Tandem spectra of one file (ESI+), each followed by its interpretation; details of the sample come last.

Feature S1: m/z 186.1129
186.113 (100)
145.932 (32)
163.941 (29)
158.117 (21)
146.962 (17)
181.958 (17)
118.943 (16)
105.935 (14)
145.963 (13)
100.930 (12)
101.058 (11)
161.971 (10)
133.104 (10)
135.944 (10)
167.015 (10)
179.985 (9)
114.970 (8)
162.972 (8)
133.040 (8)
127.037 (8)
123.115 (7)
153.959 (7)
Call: Best ion formula, uncertain: C9H16NO3+. Retention time: 1.7 min.

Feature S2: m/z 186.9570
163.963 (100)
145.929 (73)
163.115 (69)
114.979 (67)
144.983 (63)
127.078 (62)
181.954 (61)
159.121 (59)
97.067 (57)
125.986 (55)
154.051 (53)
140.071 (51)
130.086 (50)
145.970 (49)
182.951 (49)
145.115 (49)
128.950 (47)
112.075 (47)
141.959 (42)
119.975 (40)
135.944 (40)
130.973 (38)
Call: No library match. Formula: undetermined. Retention time: 1.8 min.

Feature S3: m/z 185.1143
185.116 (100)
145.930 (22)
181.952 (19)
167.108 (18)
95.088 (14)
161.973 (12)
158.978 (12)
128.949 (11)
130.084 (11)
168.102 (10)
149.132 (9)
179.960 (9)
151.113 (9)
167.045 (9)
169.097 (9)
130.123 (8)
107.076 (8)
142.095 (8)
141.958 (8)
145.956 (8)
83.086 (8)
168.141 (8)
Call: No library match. Formula: undetermined. Retention time: 1.9 min.

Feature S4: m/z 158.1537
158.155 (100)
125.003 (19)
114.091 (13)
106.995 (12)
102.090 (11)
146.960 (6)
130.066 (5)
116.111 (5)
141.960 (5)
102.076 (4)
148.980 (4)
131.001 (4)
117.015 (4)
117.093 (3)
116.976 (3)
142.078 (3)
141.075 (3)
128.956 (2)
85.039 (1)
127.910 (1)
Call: Best ion formula, uncertain: C9H20NO+. This spectrum alone may not be enough to confirm it. Retention time: 2.0 min.

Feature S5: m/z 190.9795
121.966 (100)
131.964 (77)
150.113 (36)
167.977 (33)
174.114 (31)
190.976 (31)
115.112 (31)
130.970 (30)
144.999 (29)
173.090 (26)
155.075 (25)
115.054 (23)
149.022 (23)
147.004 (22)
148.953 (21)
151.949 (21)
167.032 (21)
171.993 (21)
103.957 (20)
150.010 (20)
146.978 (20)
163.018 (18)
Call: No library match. Formula: undetermined. Retention time: 2.1 min.

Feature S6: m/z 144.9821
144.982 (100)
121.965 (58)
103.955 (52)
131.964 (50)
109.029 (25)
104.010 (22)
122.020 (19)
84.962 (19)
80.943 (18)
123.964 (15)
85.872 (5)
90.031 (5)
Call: Reads as iron adduct ion (FeC3H7NO2+). A better scan would help confirm this. Estimated probability 0.94. Retention time: 2.2 min.

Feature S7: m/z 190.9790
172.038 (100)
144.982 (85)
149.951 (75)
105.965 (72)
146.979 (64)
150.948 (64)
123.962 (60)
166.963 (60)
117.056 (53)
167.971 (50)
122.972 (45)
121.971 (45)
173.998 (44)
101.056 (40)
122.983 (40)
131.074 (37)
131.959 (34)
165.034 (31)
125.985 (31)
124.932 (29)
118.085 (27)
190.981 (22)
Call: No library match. Formula: undetermined. Retention time: 2.5 min.

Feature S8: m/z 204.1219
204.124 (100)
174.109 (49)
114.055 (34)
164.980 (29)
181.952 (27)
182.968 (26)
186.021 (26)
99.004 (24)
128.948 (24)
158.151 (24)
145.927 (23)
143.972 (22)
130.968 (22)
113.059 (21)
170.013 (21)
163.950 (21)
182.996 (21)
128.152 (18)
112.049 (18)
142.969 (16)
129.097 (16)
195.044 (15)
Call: Best ion formula, uncertain: C9H18NO4+. This spectrum alone may not be enough to confirm it. Much of the strong signal is not assigned to this ion. Retention time: 2.7 min.

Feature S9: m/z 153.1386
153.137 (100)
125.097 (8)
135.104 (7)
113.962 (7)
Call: Best ion formula, uncertain: C9H17N2+. Retention time: 3.5 min.

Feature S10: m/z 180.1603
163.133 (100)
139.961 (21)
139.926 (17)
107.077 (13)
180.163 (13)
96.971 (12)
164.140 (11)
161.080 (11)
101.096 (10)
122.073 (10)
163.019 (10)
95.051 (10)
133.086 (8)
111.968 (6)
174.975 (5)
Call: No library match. Formula: undetermined. Losses from the precursor: NH3 to 163.133. Fragments with one fitting formula: 163.133 C8H19O3+. Retention time: 3.8 min.

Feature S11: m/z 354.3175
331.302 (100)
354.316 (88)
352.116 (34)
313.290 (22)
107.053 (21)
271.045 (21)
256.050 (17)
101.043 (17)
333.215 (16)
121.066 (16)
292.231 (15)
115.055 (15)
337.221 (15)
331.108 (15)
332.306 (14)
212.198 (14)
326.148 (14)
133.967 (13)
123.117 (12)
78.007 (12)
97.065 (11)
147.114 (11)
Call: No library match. Formula: undetermined. Fragments with one fitting formula: 123.117 C9H15+, 115.055 C9H7+, 97.065 C6H9O+. Retention time: 4.0 min.

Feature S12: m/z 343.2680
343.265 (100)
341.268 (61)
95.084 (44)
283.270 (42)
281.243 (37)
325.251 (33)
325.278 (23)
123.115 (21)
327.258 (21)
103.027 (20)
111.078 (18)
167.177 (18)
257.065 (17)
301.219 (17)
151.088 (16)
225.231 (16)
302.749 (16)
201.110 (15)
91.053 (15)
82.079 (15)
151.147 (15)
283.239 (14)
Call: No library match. Formula: undetermined. Losses from the precursor: C3H6 to 301.219. Retention time: 5.4 min.

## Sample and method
Acquired on: maXis
Study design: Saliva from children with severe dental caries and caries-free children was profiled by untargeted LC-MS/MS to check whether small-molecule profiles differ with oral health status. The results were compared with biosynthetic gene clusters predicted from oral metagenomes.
Method: C18 reverse phase, ESI positive, maXis
Run type: pooled QC
Project: Children Saliva
